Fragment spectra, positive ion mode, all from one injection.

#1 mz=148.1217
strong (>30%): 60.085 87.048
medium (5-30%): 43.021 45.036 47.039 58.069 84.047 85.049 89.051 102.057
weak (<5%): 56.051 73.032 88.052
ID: Losses from the precursor: C3H9N to 89.051. RT 355 s.

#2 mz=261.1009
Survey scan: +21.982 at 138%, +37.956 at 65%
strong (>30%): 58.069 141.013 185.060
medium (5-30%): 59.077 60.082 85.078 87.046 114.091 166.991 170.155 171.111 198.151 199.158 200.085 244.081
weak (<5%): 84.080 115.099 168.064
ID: Small ions: 87.046 C4H7O2+, 85.078 C4H9N2+, 60.082 C3H10N+. RT 356 s.

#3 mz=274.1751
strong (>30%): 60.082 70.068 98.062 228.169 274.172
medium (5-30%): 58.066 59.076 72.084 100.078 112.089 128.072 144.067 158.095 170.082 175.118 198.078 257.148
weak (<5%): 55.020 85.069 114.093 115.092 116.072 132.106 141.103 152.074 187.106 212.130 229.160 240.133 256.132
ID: Small ions: 144.067 C6H10NO3+, 60.082 C3H10N+, 58.066 C3H8N+. RT 357 s.

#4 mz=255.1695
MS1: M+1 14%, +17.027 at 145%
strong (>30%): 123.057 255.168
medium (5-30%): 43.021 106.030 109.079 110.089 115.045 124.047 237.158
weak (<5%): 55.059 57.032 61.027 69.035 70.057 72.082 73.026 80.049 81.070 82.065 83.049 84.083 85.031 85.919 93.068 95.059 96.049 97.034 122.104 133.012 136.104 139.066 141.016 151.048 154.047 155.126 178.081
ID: Formula candidates: C13H23N2O3+ (31% of fragment height). Top candidate: [M+H]+ of C13H22N2O3. Assuming C13H23N2O3+: fragment formulas: 123.057 C6H7N2O+, 106.030 C6H4NO+. RT 355 s.

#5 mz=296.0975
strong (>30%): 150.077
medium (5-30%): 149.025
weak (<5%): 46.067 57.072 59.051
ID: Ion C11H14N5O5+, likely [M+H]+ of C11H13N5O5; structure open. RT 357 s.

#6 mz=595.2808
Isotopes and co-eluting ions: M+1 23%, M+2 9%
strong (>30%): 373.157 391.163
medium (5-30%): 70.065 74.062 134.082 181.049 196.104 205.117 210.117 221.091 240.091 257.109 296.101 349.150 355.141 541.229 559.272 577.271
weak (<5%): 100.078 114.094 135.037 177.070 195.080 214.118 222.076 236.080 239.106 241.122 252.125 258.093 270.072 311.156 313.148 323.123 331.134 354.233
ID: Small ions: 134.082 C5H12NO3+, 70.065 C4H8N+. RT 355 s.

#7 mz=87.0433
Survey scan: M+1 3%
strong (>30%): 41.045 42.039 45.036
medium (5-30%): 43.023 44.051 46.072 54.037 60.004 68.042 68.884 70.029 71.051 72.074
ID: Not annotated. RT 357 s.

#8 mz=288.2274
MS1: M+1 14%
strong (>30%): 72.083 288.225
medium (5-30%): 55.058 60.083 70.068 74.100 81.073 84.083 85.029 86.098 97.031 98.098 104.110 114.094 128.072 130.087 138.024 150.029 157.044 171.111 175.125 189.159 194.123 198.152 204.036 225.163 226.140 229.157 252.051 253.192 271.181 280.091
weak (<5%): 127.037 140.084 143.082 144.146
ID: Formula candidates: C14H30N3O3+ (52% of fragment height). Losses from the precursor: H2O + NH3 to 253.192. Small ions: 98.098 C6H12N+, 86.098 C5H12N+, 84.083 C5H10N+, 72.083 C4H10N+. RT 354 s.

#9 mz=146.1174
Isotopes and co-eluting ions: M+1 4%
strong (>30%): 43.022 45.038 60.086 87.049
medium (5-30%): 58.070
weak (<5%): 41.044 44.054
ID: Tentative composition C7H16NO2+. The call may need more than this one scan. Much of the strong signal is not assigned to this ion. RT 355 s.

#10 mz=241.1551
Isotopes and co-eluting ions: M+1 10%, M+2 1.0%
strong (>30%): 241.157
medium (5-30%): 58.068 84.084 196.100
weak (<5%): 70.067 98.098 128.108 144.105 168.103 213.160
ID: Composition C12H21N2O3+; not identified further. RT 354 s.

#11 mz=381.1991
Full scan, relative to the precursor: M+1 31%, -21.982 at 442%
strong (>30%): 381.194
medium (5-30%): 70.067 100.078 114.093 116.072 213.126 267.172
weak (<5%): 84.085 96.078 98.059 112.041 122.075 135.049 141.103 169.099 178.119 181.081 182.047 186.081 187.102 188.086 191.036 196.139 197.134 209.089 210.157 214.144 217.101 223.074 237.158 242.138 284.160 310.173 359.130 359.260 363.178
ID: Small ions: 116.072 C5H10NO2+, 112.041 C5H6NO2+, 100.078 C5H10NO+, 70.067 C4H8N+. RT 354 s.

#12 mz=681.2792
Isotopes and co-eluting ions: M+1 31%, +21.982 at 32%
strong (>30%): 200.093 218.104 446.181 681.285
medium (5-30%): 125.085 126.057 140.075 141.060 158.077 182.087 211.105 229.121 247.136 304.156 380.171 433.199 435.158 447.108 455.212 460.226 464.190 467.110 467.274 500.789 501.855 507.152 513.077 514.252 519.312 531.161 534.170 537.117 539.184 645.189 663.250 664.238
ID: Formula candidates: C27H45N4O16+ (92% of fragment height). RT 355 s.

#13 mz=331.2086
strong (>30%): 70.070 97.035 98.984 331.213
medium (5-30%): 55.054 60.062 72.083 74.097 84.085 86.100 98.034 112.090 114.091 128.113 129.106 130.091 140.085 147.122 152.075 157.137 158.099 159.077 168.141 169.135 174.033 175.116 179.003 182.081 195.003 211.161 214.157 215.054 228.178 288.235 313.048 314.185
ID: Tentative composition C13H27N6O4+. The call may need more than this one scan. Much of the strong signal is not assigned to this ion. RT 354 s.

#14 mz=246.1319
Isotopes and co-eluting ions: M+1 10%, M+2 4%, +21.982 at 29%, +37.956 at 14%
strong (>30%): 84.083 [C5H10N+] 96.082 [C6H10N+] 114.093 [C6H12NO+] 200.129 [C10H18NO3+]
medium (5-30%): 69.073 70.067 [C4H8N+] 72.083 [C4H10N+] 79.058 85.078 86.063 87.045 [C4H7O2+] 97.067 [C6H9O+] 98.061 [C5H8NO+] 100.078 [C5H10NO+] 101.080 126.057 [C6H8NO2+] 129.104 130.091 156.140 [C9H18NO+] 182.119 [C10H16NO2+]
weak (<5%): 55.056 115.080 118.090 147.112 171.113
ID: Tentative composition C11H20NO5+. Estimated probability 0.83. RT 357 s.
Structure candidates for C11H19NO5 [M+H]+, most likely first: 6-(4-carboxybutanoylamino)hexanoic acid, O=C(O)CCCCCNC(=O)CCCC(=O)O (in silico) 0.10; O=C(O)CCCCCC(=O)NCCCC(=O)O (in silico) 0.03; other 0.87

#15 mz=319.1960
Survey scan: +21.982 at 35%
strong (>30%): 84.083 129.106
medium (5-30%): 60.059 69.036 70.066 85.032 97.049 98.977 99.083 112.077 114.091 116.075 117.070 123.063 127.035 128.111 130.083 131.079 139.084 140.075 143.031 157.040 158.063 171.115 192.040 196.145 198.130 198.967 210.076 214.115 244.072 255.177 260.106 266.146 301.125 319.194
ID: Small ions: 84.083 C5H10N+, 70.066 C4H8N+. RT 355 s.

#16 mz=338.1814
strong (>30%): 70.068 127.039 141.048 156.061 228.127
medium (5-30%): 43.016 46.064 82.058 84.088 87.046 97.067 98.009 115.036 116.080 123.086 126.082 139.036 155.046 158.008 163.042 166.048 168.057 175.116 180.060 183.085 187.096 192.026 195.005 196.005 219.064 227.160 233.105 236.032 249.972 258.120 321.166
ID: Small ions: 97.067 C6H9O+, 46.064 C2H8N+. The spectrum may be mixed. RT 354 s.

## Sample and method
Species: Haliotis discus hannai
Mass spectrometer: ABI Sciex 5600 TripleTOF
Treatment: 31 °C acute heat for 3 hours
Material: hepatopancreas
Method: positive ion mode, HILIC
Acclimation: 30 °C for 62 days
Sample: heat exposure: group H exposure to 31°C for 3hours; chromatography: HILIC; Acquity UPLC BEH Amide (100 x 2.1mm, 1.7µm)
Data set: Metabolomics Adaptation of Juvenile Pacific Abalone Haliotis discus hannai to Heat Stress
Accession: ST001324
